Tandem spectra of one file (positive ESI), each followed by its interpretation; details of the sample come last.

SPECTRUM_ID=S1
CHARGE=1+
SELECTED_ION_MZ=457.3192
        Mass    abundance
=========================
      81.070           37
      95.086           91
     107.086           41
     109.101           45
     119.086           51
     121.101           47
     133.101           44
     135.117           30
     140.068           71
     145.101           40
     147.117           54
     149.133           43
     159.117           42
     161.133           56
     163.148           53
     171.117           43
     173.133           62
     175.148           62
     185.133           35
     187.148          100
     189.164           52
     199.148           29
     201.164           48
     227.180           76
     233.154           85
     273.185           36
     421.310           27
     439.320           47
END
Small ions: 173.133 C13H17+, 171.117 C13H15+, 163.148 C12H19+, 161.133 C12H17+, 159.117 C12H15+, 149.133 C11H17+, 147.117 C11H15+, 145.101 C11H13+, 135.117 C10H15+, 133.101 C10H13+, 121.101 C9H13+, 119.086 C9H11+, 109.101 C8H13+, 107.086 C8H11+, 95.086 C7H11+, 81.070 C6H9+. Tentative formulas, best first: C24H46N2O4P+ (90% of fragment height). Elutes at 4.7 min.

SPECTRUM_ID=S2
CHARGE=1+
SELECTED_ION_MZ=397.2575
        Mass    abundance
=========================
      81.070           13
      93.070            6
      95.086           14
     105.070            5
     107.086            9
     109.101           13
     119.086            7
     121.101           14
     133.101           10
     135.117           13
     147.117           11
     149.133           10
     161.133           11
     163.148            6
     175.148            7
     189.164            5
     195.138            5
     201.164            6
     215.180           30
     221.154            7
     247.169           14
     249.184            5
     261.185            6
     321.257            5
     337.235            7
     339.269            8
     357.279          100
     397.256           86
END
Small ions: 163.148 C12H19+, 161.133 C12H17+, 149.133 C11H17+, 147.117 C11H15+, 135.117 C10H15+, 133.101 C10H13+, 121.101 C9H13+, 119.086 C9H11+, 109.101 C8H13+, 107.086 C8H11+, 105.070 C8H9+, 95.086 C7H11+, 93.070 C7H9+, 81.070 C6H9+. Elutes at 4.6 min.

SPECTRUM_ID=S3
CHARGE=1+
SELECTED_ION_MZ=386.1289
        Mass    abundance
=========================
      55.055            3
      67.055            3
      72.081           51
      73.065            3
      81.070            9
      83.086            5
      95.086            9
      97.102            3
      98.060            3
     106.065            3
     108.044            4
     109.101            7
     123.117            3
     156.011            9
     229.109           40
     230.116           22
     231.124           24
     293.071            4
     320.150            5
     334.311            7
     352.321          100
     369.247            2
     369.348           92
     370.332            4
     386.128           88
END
Ion formula probably C18H20N5O3S+. Elutes at 4.5 min.

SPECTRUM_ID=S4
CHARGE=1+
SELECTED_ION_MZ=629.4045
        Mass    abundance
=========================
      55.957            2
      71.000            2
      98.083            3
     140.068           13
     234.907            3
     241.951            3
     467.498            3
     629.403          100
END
Ion formula probably C35H58NaO8+. Another ion of the same compound would help confirm this. Elutes at 4.5 min.

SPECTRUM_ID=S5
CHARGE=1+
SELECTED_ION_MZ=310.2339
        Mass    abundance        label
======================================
      55.055            8      C4H7+
      67.055           12      C5H7+
      69.070            8      C5H9+
      71.086           10     C5H11+
      79.054            7      C6H7+
      81.070           22      C6H9+
      93.070           12      C7H9+
      95.086           20     C7H11+
      97.101           10     C7H13+
      99.080           13    C6H11O+
     107.086           17     C8H11+
     109.101           10     C8H13+
     111.081            7 C7H11O+ (C9H22NNaO2 lost)
     119.086            9 C9H11+ (C7H22NNaO3 lost)
     121.102           11 C9H13+ (C7H20NNaO3 lost)
     123.080            8 C8H11O+ (C8H22NNaO2 lost)
     125.096            8 C8H13O+ (C8H20NNaO2 lost)
     131.086            7 C10H11+ (C6H22NNaO3 lost)
     133.101            9 C10H13+ (C6H20NNaO3 lost)
     135.117           10 C10H15+ (C6H18NNaO3 lost)
     145.101            7 C11H13+ (C5H20NNaO3 lost)
     147.117            8 C11H15+ (C5H18NNaO3 lost)
     149.096            7 C10H13O+ (C6H20NNaO2 lost)
     151.112            7 C10H15O+ (C6H18NNaO2 lost)
     156.077            8
     275.199           11
     293.212           10
     310.235          100 C16H33NNaO3+ (precursor)
END
Likely formula C16H33NO3 ([M+Na]+, ion C16H33NNaO3+). Another ion of the same compound would help confirm this. Elutes at 4.5 min.

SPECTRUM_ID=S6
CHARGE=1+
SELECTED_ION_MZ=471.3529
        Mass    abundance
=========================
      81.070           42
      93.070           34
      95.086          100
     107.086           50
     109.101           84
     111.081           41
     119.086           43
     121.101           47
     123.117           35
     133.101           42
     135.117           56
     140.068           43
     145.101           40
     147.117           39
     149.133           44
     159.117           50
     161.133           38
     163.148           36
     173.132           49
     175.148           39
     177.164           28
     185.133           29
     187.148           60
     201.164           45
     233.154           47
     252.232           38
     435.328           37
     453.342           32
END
Neutral losses: H2O to 453.342. Small ions: 173.132 C13H17+, 163.148 C12H19+, 161.133 C12H17+, 159.117 C12H15+, 149.133 C11H17+, 147.117 C11H15+, 145.101 C11H13+, 135.117 C10H15+, 133.101 C10H13+, 123.117 C9H15+, 121.101 C9H13+, 119.086 C9H11+, 109.101 C8H13+, 107.086 C8H11+, 95.086 C7H11+, 93.070 C7H9+, 81.070 C6H9+. Tentative formulas, best first: C24H47N4O5+ (95% of fragment height). Elutes at 4.6 min.

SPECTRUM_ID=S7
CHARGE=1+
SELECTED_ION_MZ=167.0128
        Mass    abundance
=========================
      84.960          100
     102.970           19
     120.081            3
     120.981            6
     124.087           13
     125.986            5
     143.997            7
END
Reads as calcium adduct ion (CaC5H7N2O2+). Elutes at 4.6 min.

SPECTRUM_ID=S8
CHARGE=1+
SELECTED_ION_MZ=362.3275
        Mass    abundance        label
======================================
      57.071           67      C4H9+
      67.055           23      C5H7+
      69.070           22      C5H9+
      71.086           16     C5H11+
      81.070           61      C6H9+
      83.086           39     C6H11+
      85.065           15     C5H9O+
      93.070           18      C7H9+
      95.086           60     C7H11+
      97.101           55     C7H13+
      99.081           18    C6H11O+
     109.101           78     C8H13+
     111.080           15    C7H11O+
     119.086           22     C9H11+
     121.101           18     C9H13+
     125.096           42    C8H13O+
     133.101           36    C10H13+
     135.117           22    C10H15+
     149.024           46
     149.133           15    C11H17+
     155.106           36   C9H15O2+
     173.118          100 C9H17O3+ (C11H27NO lost)
     187.133           50 C10H19O3+ (C10H25NO lost)
     195.139           16 C12H19O2+ (C8H25NO2 lost)
     203.129           35
     277.215           39
     281.250           17 C18H33O2+ (C2H11NO2 lost)
     327.268           17
END
Likely formula C20H40O4 ([M+NH4]+, ion C20H44NO4+). A better scan would help confirm this. Elutes at 4.5 min.

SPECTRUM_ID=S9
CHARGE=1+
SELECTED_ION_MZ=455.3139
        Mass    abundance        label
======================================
      81.070           12      C6H9+
      93.070            8      C7H9+
      95.086           22     C7H11+
     107.086           11     C8H11+
     109.101           10     C8H13+
     119.086           13     C9H11+
     121.101           11     C9H13+
     133.101           10    C10H13+
     135.117           10    C10H15+
     140.068          100
     145.101           10    C11H13+
     147.117           11    C11H15+
     149.096           12   C10H13O+
     149.133            7    C11H17+
     157.102            8    C12H13+
     159.117           28    C12H15+
     161.133           10    C12H17+
     163.148           17    C12H19+
     173.133           11    C13H17+
     175.148           14    C13H19+
     185.133            9    C14H17+
     187.148           18    C14H19+
     289.179            8 C18H25O3+ (C11H18O lost)
     409.310            9 C28H41O2+ (CH2O2 lost)
     413.267           21 C26H37O4+ (C3H6 lost)
     414.271            7
     437.304           13 C29H41O3+ (H2O lost)
     455.314           12 C29H43O4+ (precursor)
END
Ion formula C29H43O4+; adduct and structure open. Elutes at 4.5 min.

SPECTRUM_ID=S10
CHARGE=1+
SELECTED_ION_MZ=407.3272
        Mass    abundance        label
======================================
      72.081           18    C4H10N+
      81.070           22      C6H9+
      95.086           18     C7H11+
     107.086           16     C8H11+
     109.101           16     C8H13+
     114.092          100   C6H12NO+
     115.087           14  C5H11N2O+
     119.086           11     C9H11+
     121.102           16     C9H13+
     131.118           70  C6H15N2O+
     133.101           13    C10H13+
     145.101           12    C11H13+
     147.117           16    C11H15+
     157.097           14 C7H13N2O2+
     161.133           17    C12H17+
     215.180           16 C16H23+ (C8H20N2O3 lost)
     259.206           23 C18H27O+ (C6H16N2O2 lost)
     309.257           29 C23H33+ (CH10N2O3 lost)
     319.242           11
     327.268           53 C23H35O+ (CH8N2O2 lost)
     335.238           11
     337.252           29
     348.291           14 C22H38NO2+ (C2H5NO lost)
     353.248           18
     355.264           87
     373.275           92
     391.286           30
     407.331           19 C24H43N2O3+ (precursor)
END
Ion formula probably C24H43N2O3+. A better scan would help confirm this. Elutes at 4.6 min.

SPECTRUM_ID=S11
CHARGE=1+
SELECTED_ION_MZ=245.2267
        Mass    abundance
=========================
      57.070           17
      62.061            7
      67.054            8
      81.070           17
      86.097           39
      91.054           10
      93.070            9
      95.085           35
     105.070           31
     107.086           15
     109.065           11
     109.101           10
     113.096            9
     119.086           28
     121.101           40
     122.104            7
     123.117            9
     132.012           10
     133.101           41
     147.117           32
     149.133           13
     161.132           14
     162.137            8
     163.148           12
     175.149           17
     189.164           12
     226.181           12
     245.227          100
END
Neutral losses: C4H8 to 189.164. Small ions: 163.148 C12H19+, 161.132 C12H17+, 149.133 C11H17+, 147.117 C11H15+, 133.101 C10H13+, 123.117 C9H15+, 121.101 C9H13+, 119.086 C9H11+, 109.101 C8H13+, 107.086 C8H11+, 105.070 C8H9+, 95.085 C7H11+, 93.070 C7H9+, 91.054 C7H7+, 81.070 C6H9+, 67.054 C5H7+, 57.070 C4H9+. Commonly read as 91.054 (benzyl or tropylium), though other structures fit. Elutes at 4.5 min.

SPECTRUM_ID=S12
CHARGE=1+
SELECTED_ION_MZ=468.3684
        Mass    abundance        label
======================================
      81.070            9      C6H9+
      95.086            9     C7H11+
      97.102            7     C7H13+
     105.070            5      C8H9+
     107.086           11     C8H11+
     109.101            8     C8H13+
     119.086            8     C9H11+
     121.101            8     C9H13+
     131.086            4    C10H11+
     133.101           10    C10H13+
     135.117            5    C10H15+
     145.102           11    C11H13+
     147.117           15    C11H15+
     159.117           15    C12H15+
     161.133           11    C12H17+
     171.117            5    C13H15+
     173.133            7    C13H17+
     175.149            8    C13H19+
     187.148            5    C14H19+
     213.164            6    C16H21+
     249.185            9  C16H25O2+
     289.216           11
     303.232           12
     397.311           45 C27H41O2+ (H9NO3 lost)
     398.314           16
     404.299           13
     415.321          100 C27H43O3+ (2 H2O + NH3 lost)
     416.325           33
END
[M+NH4]+ of C27H46O5, probably trihydroxycholestanoic acid, CC(CCCC(C)C1CCC2C3C(O)CC4CC(O)CCC4(C)C3CC(O)C12C)C(=O)O. Elutes at 4.6 min.
Possible structures for C27H46O5 [M+NH4]+ (probability): trihydroxycholestanoic acid, CC(CCCC(C)C1CCC2C3C(O)CC4CC(O)CCC4(C)C3CC(O)C12C)C(=O)O 75% | CC(CCCC(C)C1CC(O)C2C3C(O)CC4CC(O)CCC4(C)C3CCC12C)C(=O)O 3% | none of these 22%

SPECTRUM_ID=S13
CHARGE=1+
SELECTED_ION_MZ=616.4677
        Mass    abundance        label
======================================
      57.034            7     C3H5O+
      59.050          100     C3H7O+
      60.053            3
     115.075            4   C6H11O2+
     117.091           37   C6H13O2+
     118.095            2
     175.133           16   C9H19O3+
     233.175            4
END
[M+NH4]+ of C30H62O11, probably PPG (10), CC(O)COC(C)COC(C)COC(C)COC(C)COC(C)COC(C)COC(C)COC(C)COC(C)CO. Class: Organooxygen compounds. Elutes at 4.6 min.
Possible structures for C30H62O11 [M+NH4]+ (probability): PPG (10), CC(O)COC(C)COC(C)COC(C)COC(C)COC(C)COC(C)COC(C)COC(C)COC(C)CO 81% | CC(O)COC(C)COC(C)COC(C)COC(C)COCC(C)OCC(C)OCC(C)OCC(C)OCC(C)O 6% | none of these 13%

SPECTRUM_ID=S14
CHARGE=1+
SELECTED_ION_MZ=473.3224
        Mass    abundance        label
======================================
      81.070           24      C6H9+
      93.070           16      C7H9+
      95.086           43     C7H11+
      97.065           27     C6H9O+
     105.070           15      C8H9+
     107.086           30     C8H11+
     109.101           35     C8H13+
     119.085           29     C9H11+
     121.101           30     C9H13+
     133.101           28    C10H13+
     135.117           23    C10H15+
     140.068          100
     145.101           23    C11H13+
     147.117           20    C11H15+
     149.133           19    C11H17+
     157.101           15    C12H13+
     159.117           31    C12H15+
     161.133           25    C12H17+
     163.148           15    C12H19+
     173.133           37    C13H17+
     175.149           28    C13H19+
     185.132           19    C14H17+
     187.148           28    C14H19+
     189.164           19    C14H21+
     199.149           18    C15H19+
     201.164           18    C15H21+
     213.164           14    C16H21+
     231.174           19   C16H23O+
END
Ion formula probably C29H45O5+. Elutes at 4.5 min.

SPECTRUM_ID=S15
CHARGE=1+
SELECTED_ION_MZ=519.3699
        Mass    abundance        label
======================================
      81.070           12      C6H9+
     105.070            3      C8H9+
     107.086            4     C8H11+
     109.102            5     C8H13+
     119.086            4     C9H11+
     123.079            3
     133.102            5    C10H13+
     140.069           12
     147.117            4    C11H15+
     151.077            3
     159.117            3    C12H15+
     161.131            3
     167.056            3
     187.131            3
     299.060            4
     381.677            3
     431.243            3
     449.256            4
     501.356           11 C31H49O5+ (H2O lost)
     519.367          100 C31H51O6+ (precursor)
END
Ion formula probably C31H51O6+. Elutes at 4.6 min.
Possible structures for C31H50O6 [M+H]+ (probability): COC(=O)C1(O)CC2(C)C(C(=O)CC3(C)C2CC(O)C2C(C4(C)CCCC(C)(C)O4)CCC23C)C1(C)C 12% | none of these 88%

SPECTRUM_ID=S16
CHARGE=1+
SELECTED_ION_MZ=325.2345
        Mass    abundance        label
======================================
      55.055            2      C4H7+
      57.070            4      C4H9+
      59.050            2     C3H7O+
      67.055            2      C5H7+
      69.070            8      C5H9+
      81.070           12      C6H9+
      83.086           12     C6H11+
      93.070            2      C7H9+
      95.086           17     C7H11+
      97.101            4     C7H13+
     107.086            4     C8H11+
     109.101           12     C8H13+
     111.080            3    C7H11O+
     121.101           10     C9H13+
     123.117            9     C9H15+
     135.117            4 C10H15+ (C7H19NaO4 lost)
     137.132            5 C10H17+ (C7H17NaO4 lost)
     149.133            3 C11H17+ (C6H17NaO4 lost)
     151.148            2 C11H19+ (C6H15NaO4 lost)
     161.132            2 C12H17+ (C5H17NaO4 lost)
     163.112            2 C11H15O+ (C6H19NaO3 lost)
     163.148            2 C12H19+ (C5H15NaO4 lost)
     165.164            3 C12H21+ (C5H13NaO4 lost)
     181.123            5
     215.181            2 C16H23+ (CH11NaO4 lost)
     271.241            3
     307.263            5
     325.235          100 C17H34NaO4+ (precursor)
END
Ion formula probably C17H34NaO4+. Elutes at 4.7 min.

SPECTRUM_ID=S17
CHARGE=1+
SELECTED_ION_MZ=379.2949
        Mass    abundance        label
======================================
      67.055           27      C5H7+
      70.066           15     C4H8N+
      72.081           64    C4H10N+
      81.070           84      C6H9+
      83.086           19     C6H11+
      86.060           26    C4H8NO+
      87.026           60
      91.054           25      C7H7+
      93.070           40      C7H9+
      95.086           62     C7H11+
     102.091          100   C5H12NO+
     104.107           26   C5H14NO+
     107.086           19     C8H11+
     109.101           54     C8H13+
     119.086           21     C9H11+
     123.117           17     C9H15+
     131.085           26    C10H11+
     133.101           28    C10H13+
     157.101           19    C12H13+
     159.117           19    C12H15+
     171.120           84
     173.117           57   C9H17O3+
     185.096           22 C13H13O+ (C9H26N2O2 lost)
     227.180           21
     255.174           49
     256.179           23
     361.287           66 C22H37N2O2+ (H2O lost)
     379.294           90 C22H39N2O3+ (precursor)
END
Ion formula probably C22H39N2O3+. Elutes at 4.7 min.

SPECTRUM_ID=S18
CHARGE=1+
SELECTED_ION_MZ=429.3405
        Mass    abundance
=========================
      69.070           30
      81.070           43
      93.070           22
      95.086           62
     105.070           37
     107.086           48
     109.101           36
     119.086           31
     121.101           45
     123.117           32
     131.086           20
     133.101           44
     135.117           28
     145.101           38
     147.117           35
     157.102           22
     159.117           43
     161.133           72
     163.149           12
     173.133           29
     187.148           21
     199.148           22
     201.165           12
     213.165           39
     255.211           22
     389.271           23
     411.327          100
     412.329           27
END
Tentative formulas, best first: C25H49O3S+ (92% of fragment height). If C25H49O3S+: peaks explained: 411.327 C25H47O2S+, 213.165 C16H21+, 201.165 C15H21+, 199.148 C15H19+, 187.148 C14H19+, 173.133 C13H17+, 163.149 C12H19+, 161.133 C12H17+, 159.117 C12H15+, 157.102 C12H13+, 147.117 C11H15+, 145.101 C11H13+, 135.117 C10H15+, 133.101 C10H13+, 131.086 C10H11+, 123.117 C9H15+, 121.101 C9H13+, 119.086 C9H11+, 109.101 C8H13+, 107.086 C8H11+, 105.070 C8H9+, 95.086 C7H11+, 93.070 C7H9+, 81.070 C6H9+, 69.070 C5H9+. Elutes at 4.6 min.

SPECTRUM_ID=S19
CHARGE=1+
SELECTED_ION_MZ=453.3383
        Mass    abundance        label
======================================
      81.070           10      C6H9+
      93.070            6      C7H9+
      95.086           20     C7H11+
     105.070            6      C8H9+
     107.085           11     C8H11+
     109.101           21     C8H13+
     111.081           10    C7H11O+
     119.086           12     C9H11+
     121.102           12     C9H13+
     133.101            9    C10H13+
     135.117           10    C10H15+
     140.068          100
     145.101           10    C11H13+
     147.117           12    C11H15+
     149.133           10    C11H17+
     159.117           16    C12H15+
     161.133           12    C12H17+
     163.148            8    C12H19+
     173.132           11    C13H17+
     175.148            7    C13H19+
     177.164            7    C13H21+
     187.149           14    C14H19+
     189.164            9    C14H21+
     201.164           11    C15H21+
     203.180           11    C15H23+
     215.179            6    C16H23+
     435.325            7 C30H43O2+ (H2O lost)
     453.339           15 C30H45O3+ (precursor)
END
Ion formula C30H45O3+; adduct and structure open. Elutes at 4.7 min.

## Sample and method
Species: Mus musculus
Instrument: Q Exactive
Sample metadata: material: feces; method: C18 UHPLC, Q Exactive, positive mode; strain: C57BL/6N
Study: Mouse Sleep Disruption Study and Intervation
Keywords: Sleep Disruption
Accession: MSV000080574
